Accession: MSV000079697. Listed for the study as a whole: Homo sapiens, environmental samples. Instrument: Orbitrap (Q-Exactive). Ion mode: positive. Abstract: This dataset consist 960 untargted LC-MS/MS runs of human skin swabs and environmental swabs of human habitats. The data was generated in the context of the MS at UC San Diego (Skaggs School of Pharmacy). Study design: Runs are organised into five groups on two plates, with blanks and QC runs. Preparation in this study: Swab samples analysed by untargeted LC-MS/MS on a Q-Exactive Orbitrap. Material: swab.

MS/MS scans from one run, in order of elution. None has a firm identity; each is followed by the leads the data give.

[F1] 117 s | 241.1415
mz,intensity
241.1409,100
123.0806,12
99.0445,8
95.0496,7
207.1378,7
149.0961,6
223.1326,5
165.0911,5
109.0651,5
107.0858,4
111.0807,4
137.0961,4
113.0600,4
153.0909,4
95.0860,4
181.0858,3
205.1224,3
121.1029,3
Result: Tentative composition C11H22NaO4+. This scan alone may not settle the call.
Peak formulas, by exact mass: m/z 241.1409 C11H22NaO4+ (precursor) | m/z 137.0961 C9H13O+ | m/z 113.0600 C6H9O2+ | m/z 111.0807 C7H11O+ | m/z 109.0651 C7H9O+ | m/z 107.0858 C8H11+ | m/z 99.0445 C5H7O2+ | m/z 95.0860 C7H11+ | m/z 95.0496 C6H7O+

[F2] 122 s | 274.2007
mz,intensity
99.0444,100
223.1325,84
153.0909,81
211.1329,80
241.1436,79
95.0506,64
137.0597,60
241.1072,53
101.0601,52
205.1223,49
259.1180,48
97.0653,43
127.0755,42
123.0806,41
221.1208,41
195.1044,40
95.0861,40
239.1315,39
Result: Tentative composition C14H28NO4+. This scan alone may not settle the call. Much of the strong signal is not assigned to this ion.

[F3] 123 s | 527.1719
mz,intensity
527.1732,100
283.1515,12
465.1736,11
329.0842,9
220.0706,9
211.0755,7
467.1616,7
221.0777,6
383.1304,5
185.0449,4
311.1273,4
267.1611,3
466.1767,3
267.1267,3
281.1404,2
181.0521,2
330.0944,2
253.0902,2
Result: C22H32NaO13+; most likely C22H32O13 as [M+Na]+. No structure assigned.
Chance of each structure for C22H32O13 [M+Na]+: COc1cc(CC(O)CO)ccc1OC1OC(COC(=O)CC(C)(O)CC(=O)O)C(O)C(O)C1O (in silico) 10% | not listed 90%
Peak formulas, by exact mass: m/z 527.1732 C22H32NaO13+ (precursor) | m/z 465.1736 C21H30NaO10+ | m/z 383.1304 C16H24NaO9+ | m/z 330.0944 C14H18O9+• | m/z 329.0842 C12H18NaO9+ | m/z 283.1515 C13H24NaO5+ | m/z 220.0706 C10H13NaO4+• | m/z 211.0755 C14H11O2+ | m/z 185.0449 C8H9O5+
